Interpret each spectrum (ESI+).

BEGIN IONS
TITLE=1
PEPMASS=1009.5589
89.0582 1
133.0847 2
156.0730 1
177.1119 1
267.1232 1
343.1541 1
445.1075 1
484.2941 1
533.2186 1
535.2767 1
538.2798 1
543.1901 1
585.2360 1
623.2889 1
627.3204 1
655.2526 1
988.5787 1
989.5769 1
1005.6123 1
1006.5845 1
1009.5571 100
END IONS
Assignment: Tentative composition C42H89O26+. Another ion of the same compound would help confirm this. It comes off at 267 s.

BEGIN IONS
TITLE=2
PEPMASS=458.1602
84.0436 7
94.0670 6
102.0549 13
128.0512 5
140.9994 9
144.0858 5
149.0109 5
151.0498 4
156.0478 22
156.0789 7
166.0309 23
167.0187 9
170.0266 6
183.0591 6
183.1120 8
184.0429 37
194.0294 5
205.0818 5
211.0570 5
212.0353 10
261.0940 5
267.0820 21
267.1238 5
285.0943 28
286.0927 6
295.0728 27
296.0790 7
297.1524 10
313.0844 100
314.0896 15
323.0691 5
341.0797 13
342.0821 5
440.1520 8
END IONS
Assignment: Tentative composition C19H28N3O8S+. Estimated probability 0.60. It comes off at 123 s.

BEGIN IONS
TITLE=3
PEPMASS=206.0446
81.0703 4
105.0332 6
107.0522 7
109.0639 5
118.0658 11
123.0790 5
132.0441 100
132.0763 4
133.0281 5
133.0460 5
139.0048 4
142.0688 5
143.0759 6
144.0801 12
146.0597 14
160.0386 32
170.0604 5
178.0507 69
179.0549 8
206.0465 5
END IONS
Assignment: Likely xanthurenic acid, O=C(O)c1cc(O)c2cccc(O)c2n1 (C10H7NO4, [M+H]+). Likely class: Quinolines and derivatives. Estimated probability 0.72. It comes off at 65 s.
Possible structures for C10H7NO4 [M+H]+ (probability): xanthurenic acid, O=C(O)c1cc(O)c2cccc(O)c2n1, p=0.72; something else, p=0.28

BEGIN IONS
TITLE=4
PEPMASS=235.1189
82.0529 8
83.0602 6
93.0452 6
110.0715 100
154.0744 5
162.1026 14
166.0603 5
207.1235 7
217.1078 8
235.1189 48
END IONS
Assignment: Likely Cyclo(his-pro), O=C1C(Cc2cnc[nH]2)N=C(O)C2CCCN12 (C11H14N4O2, [M+H]+). Likely class: Carboxylic acids and derivatives. Estimated probability 0.89. It comes off at 19 s.
Possible structures for C11H14N4O2 [M+H]+ (probability): Cyclo(his-pro), O=C1C(Cc2cnc[nH]2)N=C(O)C2CCCN12, p=0.89; something else, p=0.11

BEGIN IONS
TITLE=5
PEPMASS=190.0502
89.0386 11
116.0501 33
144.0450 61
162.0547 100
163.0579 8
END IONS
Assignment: Likely Kynurenic acid, O=C(O)c1cc(=O)c2ccccc2[nH]1 (C10H7NO3, [M+H]+). Estimated probability 0.78. It comes off at 80 s.
Possible structures for C10H7NO3 [M+H]+ (probability): Kynurenic acid, O=C(O)c1cc(=O)c2ccccc2[nH]1, p=0.78; 8-hydroxy-2-quinolinecarboxylic acid, O=C(O)c1ccc2cccc(O)c2n1, p=0.05; something else, p=0.17

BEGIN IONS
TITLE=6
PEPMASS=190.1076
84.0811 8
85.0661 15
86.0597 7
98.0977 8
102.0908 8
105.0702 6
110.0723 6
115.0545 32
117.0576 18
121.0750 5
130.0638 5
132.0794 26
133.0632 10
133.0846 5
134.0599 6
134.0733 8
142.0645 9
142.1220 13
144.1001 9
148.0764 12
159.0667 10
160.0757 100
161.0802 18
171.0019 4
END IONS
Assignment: Tentative composition C8H16NO4+. A better scan would help confirm this. Much of the strong signal is not assigned to this ion. It comes off at 24 s.

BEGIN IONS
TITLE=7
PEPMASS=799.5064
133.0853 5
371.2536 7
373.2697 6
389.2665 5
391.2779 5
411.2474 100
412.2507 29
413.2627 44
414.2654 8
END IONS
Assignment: Tentative composition C48H72NaO8+. Likely class: Steroids and steroid derivatives. Estimated probability 0.81. It comes off at 371 s.

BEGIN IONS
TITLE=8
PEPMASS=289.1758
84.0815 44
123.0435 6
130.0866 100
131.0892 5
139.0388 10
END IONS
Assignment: C13H25N2O5+; most likely C13H24N2O5 as [M+H]+. No structure assigned. Likely class: Carboxylic acids and derivatives. A better scan would help confirm this. Estimated probability 0.90. It comes off at 107 s.

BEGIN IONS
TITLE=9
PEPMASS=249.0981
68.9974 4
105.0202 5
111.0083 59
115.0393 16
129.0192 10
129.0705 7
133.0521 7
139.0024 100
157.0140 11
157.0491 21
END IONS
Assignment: C10H17O7+; most likely C10H16O7 as [M+H]+. No structure assigned. Much of the strong signal is not assigned to this ion. It comes off at 207 s.

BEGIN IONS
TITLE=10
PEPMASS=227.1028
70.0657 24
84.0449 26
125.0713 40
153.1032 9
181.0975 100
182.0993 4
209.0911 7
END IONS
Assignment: [M+H]+ of C10H14N2O4; a weak lead is Cyclo(Pro-Glu), O=C(O)CCC1NC(=O)C2CCCN2C1=O or something close to it. Estimated probability 0.54. It comes off at 32 s.
Possible structures for C10H14N2O4 [M+H]+ (probability): Cyclo(Pro-Glu), O=C(O)CCC1NC(=O)C2CCCN2C1=O, p=0.54; CC(C(=O)O)N1CC(=O)N2CCCC2C1=O, p=0.04; something else, p=0.42

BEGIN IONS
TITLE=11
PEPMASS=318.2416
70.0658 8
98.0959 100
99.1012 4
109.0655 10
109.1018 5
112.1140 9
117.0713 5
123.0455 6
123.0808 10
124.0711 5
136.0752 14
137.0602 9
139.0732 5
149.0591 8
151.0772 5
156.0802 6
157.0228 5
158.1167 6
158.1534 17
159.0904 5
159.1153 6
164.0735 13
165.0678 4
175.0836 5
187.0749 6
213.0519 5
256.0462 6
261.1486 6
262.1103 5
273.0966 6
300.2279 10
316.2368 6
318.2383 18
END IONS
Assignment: C20H32NO2+; most likely C20H31NO2 as [M+H]+. No structure assigned. Estimated probability 0.71. It comes off at 218 s.

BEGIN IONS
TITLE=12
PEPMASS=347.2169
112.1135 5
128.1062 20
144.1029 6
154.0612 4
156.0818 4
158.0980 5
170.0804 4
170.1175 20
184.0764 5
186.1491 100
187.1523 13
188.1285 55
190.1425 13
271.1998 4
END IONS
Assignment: C16H31N2O6+; most likely C16H30N2O6 as [M+H]+. No structure assigned. A better scan would help confirm this. Estimated probability 0.81. It comes off at 182 s.

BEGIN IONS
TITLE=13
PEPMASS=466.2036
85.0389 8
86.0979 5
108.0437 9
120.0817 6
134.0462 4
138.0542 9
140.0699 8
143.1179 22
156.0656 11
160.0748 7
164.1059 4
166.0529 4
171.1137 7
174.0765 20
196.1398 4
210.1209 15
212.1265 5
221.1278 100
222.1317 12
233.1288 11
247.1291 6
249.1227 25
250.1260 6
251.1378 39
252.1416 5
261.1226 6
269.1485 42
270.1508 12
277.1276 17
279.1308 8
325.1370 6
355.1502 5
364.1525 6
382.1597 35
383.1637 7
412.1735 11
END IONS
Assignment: Tentative composition C18H32N3O11+. Estimated probability 0.52. It comes off at 29 s.

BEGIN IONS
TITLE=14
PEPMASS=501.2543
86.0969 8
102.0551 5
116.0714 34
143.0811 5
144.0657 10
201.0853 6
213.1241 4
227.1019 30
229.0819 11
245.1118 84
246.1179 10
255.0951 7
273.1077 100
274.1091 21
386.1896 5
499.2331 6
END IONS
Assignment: C22H37N4O9+; most likely C22H36N4O9 as [M+H]+. No structure assigned. Estimated probability 0.89. It comes off at 211 s.
Possible structures for C22H36N4O9 [M+H]+ (probability): CCC(C)C(NC(=O)C(CCC(=O)O)NC(=O)C(NC(C)=O)C(C)O)C(=O)N1CCCC1C(=O)O (in silico), p=0.12; something else, p=0.88

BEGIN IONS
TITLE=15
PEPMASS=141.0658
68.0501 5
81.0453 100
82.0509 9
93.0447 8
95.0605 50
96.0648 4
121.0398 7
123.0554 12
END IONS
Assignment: Likely imidazole propionate, O=C(O)CCc1c[nH]cn1 (C6H8N2O2, [M+H]+). Likely class: Azoles. Estimated probability 0.71. It comes off at 14 s.
Possible structures for C6H8N2O2 [M+H]+ (probability): imidazole propionate, O=C(O)CCc1c[nH]cn1, p=0.71; something else, p=0.29

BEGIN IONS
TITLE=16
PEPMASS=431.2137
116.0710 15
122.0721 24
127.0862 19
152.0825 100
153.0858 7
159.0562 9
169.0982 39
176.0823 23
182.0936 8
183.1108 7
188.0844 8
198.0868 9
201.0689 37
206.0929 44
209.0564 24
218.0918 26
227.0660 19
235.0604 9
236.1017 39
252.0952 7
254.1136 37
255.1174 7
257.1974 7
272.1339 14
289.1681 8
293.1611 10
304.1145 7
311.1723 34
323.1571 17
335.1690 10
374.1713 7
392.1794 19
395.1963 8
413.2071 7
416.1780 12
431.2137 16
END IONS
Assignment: Tentative composition C18H31N4O8+. Estimated probability 0.50. It comes off at 27 s.

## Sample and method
Sample origin: Homo sapiens
Instrument: maXis
Sample metadata: method: C18 RP-UHPLC, positive ESI, Bruker maXis Impact HD; extract: 90% ethanol, resuspended in 50% methanol; material: feces (swab extract)
Study: feeding study
